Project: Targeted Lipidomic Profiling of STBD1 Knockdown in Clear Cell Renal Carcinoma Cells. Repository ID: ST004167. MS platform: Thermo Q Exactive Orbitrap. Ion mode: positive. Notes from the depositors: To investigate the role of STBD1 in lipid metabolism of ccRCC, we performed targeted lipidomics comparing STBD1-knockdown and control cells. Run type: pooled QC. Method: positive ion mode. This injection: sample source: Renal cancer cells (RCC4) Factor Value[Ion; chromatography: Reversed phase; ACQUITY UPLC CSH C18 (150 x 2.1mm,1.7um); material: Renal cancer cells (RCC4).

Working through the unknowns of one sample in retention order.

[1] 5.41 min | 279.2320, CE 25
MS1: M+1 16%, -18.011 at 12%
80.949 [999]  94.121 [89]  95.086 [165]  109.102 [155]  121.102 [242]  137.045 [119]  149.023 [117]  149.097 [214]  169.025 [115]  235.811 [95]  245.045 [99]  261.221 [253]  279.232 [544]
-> Composition C18H31O2+; not identified further. This scan alone may not settle the call.

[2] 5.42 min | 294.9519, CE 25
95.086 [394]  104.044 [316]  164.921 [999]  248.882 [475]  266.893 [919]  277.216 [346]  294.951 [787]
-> Likely inorganic or metal-containing ion. The spectrum may be mixed.

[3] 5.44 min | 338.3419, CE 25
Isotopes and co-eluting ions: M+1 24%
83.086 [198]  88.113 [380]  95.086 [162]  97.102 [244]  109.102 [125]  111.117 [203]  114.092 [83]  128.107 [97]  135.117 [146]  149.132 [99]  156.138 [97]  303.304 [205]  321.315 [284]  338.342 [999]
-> Likely the lipid FA 22:1 amide (C22H43NO, [M+H]+).
Peak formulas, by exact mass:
- 83.086 = C6H11+
- 88.113 = C5H14N+
- 95.086 = C7H11+
- 97.102 = C7H13+
- 109.102 = C8H13+
- 111.117 = C8H15+
- 114.092 = C6H12NO+
- 128.107 = C7H14NO+
- 135.117 = C10H15+
- 149.132 = C11H17+
- 156.138 = C9H18NO+
- 338.342 = precursor

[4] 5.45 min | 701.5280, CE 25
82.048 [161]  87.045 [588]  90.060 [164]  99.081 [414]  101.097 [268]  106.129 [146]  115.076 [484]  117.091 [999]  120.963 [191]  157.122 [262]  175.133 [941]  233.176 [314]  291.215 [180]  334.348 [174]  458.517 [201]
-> Small ions: 117.091 C6H13O2+, 115.076 C6H11O2+, 101.097 C6H13O+, 99.081 C6H11O+, 87.045 C4H7O2+. The spectrum may be mixed.

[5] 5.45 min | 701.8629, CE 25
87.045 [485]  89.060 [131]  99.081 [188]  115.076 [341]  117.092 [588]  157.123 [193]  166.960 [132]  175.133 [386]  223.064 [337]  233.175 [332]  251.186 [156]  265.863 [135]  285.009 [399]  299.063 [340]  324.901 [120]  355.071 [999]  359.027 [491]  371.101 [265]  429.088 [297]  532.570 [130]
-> Likely siloxane background ion. The spectrum may be mixed.

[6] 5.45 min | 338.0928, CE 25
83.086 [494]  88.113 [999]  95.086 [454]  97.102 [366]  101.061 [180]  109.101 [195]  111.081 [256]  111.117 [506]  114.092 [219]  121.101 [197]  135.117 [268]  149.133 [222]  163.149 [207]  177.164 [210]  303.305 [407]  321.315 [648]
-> Small ions: 135.117 C10H15+, 121.101 C9H13+, 111.117 C8H15+, 111.081 C7H11O+, 109.101 C8H13+, 101.061 C5H9O2+, 97.102 C7H13+, 95.086 C7H11+, 88.113 C5H14N+, 83.086 C6H11+. The spectrum may be mixed.

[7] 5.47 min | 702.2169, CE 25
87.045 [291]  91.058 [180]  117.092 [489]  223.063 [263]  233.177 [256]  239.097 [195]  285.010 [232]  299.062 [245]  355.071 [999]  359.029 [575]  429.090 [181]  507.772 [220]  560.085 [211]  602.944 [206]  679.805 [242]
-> Likely siloxane background ion. This scan alone may not settle the call. The spectrum may be mixed.

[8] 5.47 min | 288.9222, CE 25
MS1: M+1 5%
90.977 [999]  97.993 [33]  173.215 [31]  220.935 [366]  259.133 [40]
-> Likely inorganic or metal-containing ion.

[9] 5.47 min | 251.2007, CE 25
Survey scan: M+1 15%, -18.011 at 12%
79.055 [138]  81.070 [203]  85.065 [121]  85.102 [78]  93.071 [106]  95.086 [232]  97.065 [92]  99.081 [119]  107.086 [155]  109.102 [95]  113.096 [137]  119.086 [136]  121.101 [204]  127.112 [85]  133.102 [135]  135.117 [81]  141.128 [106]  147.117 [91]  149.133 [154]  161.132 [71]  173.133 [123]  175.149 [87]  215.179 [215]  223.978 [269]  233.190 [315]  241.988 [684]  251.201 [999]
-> Composition C16H27O2+; not identified further.
Peak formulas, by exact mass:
- 79.055 = C6H7+
- 81.070 = C6H9+
- 85.065 = C5H9O+
- 85.102 = C6H13+
- 93.071 = C7H9+
- 95.086 = C7H11+
- 97.065 = C6H9O+
- 99.081 = C6H11O+
- 107.086 = C8H11+
- 109.102 = C8H13+
- 113.096 = C7H13O+
- 119.086 = C9H11+
- 121.101 = C9H13+
- 127.112 = C8H15O+
- 133.102 = C10H13+
- 135.117 = C10H15+
- 141.128 = C9H17O+
- 147.117 = C11H15+
- 149.133 = C11H17+
- 173.133 = C13H17+ loss of C3H10O2
- 175.149 = C13H19+ loss of C3H8O2
- 233.190 = C16H25O+ loss of H2O
- 251.201 = precursor

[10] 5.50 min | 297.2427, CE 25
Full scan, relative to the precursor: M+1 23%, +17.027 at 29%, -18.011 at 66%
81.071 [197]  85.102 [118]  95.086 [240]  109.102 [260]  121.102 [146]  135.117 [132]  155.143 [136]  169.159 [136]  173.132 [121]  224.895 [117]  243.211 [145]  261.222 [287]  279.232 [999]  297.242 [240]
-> Composition C18H33O3+; not identified further.

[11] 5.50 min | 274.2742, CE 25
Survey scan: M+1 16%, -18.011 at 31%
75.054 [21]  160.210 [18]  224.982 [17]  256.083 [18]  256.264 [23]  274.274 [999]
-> Composition C16H36NO2+; not identified further.

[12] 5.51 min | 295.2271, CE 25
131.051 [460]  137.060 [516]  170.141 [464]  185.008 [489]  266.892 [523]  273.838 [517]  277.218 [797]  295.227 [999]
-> Tentative composition C18H31O3+. The spectrum may be mixed.

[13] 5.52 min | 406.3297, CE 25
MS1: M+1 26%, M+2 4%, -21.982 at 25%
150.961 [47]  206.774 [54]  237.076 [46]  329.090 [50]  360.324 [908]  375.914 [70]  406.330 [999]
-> Tentative composition C23H45NNaO3+. This scan alone may not settle the call.

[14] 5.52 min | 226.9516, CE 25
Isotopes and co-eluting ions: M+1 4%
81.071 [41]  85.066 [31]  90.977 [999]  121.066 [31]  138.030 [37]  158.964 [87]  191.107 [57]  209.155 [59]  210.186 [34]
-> Reads as salt cluster ion (C3HO4F3Na3+).

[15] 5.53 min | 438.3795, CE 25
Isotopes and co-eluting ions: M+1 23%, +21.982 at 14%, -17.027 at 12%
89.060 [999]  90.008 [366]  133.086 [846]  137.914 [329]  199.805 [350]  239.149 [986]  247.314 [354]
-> Likely formula C23H48O6 ([M+NH4]+, ion C23H52NO6+).
Ranked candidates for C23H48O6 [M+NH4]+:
- 2-[2-[2-[2-(2-tridecoxyethoxy)ethoxy]ethoxy]ethoxy]ethanol, CCCCCCCCCCCCCOCCOCCOCCOCCOCCO (0.15)
- CCCCCCCCCCCC(C)OCCOCCOCCOCCOCCO (in silico) (0.05)
- other (0.80)
Peak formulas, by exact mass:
- 239.149 = C10H23O6+

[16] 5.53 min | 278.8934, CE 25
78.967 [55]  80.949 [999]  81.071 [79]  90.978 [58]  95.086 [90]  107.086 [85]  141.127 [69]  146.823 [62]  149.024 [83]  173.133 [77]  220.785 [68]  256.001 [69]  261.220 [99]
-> Unknown. The spectrum may be mixed.

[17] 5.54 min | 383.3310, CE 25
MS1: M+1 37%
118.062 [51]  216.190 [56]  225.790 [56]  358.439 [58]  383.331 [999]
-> Tentative composition C27H43O+. This scan alone may not settle the call.

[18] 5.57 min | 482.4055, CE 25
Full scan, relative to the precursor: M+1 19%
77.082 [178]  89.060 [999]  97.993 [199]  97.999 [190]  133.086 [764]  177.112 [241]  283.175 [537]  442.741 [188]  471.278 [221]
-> Likely formula C25H52O7 ([M+NH4]+, ion C25H56NO7+). Class: Organooxygen compounds. This scan alone may not settle the call.
Ranked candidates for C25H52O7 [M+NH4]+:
- CCCCCCCCCCCCCOCCOCCOCCOCCOCCOCCO (0.30)
- CCCCCCCCCCCC(C)OCCOCCOCCOCCOCCOCCO (in silico) (0.04)
- CC(C)CCCCCCCCCCOCCOCCOCCOCCOCCOCCO (0.03)
- other (0.63)

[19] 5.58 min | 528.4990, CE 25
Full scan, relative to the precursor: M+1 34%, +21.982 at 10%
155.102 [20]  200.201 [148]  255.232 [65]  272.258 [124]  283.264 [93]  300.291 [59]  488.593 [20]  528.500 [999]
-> Tentative composition C32H66NO4+.
Ranked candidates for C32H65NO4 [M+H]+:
- CCCCCCCCCCCCCCCC(=O)OCCN(CCCCCCCCCC)CCOCCO (in silico) (0.10)
- other (0.90)
Peak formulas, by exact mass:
- 200.201 = C12H26NO+
- 255.232 = C16H31O2+
- 283.264 = C18H35O2+
- 300.291 = C18H38NO2+
- 528.500 = precursor
